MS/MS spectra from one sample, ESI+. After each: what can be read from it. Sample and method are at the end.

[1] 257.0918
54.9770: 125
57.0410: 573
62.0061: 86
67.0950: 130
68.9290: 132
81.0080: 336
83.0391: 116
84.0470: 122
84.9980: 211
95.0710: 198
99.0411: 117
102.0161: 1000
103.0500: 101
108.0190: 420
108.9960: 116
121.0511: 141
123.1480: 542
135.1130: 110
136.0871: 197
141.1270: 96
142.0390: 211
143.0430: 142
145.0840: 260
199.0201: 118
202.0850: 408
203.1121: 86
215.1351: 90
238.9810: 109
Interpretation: No formula scored well. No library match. RT 4.3 min.

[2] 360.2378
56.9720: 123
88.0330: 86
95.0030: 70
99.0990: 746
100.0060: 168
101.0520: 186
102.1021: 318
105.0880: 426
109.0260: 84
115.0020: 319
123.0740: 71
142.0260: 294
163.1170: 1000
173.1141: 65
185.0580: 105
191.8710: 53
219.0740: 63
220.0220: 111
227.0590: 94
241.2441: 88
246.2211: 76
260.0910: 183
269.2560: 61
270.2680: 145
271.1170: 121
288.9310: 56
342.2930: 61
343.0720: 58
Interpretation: No formula scored well. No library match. RT 4.3 min.

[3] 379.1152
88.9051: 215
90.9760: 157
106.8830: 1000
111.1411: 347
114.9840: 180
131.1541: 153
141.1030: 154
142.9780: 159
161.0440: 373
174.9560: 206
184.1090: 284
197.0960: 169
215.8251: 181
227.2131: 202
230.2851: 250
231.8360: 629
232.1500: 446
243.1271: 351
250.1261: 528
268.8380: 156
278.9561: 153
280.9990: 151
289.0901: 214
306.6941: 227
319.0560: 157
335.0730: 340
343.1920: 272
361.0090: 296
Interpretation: Ion formula probably C20H20NaO6+. Some main peaks are unassigned, so the spectrum may be mixed. RT 4.3 min.

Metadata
Sample origin: Homo sapiens
Mass spectrometer: Orbitrap Eclipse
Method: MS/MS in quadrupole linear ion trap
Material: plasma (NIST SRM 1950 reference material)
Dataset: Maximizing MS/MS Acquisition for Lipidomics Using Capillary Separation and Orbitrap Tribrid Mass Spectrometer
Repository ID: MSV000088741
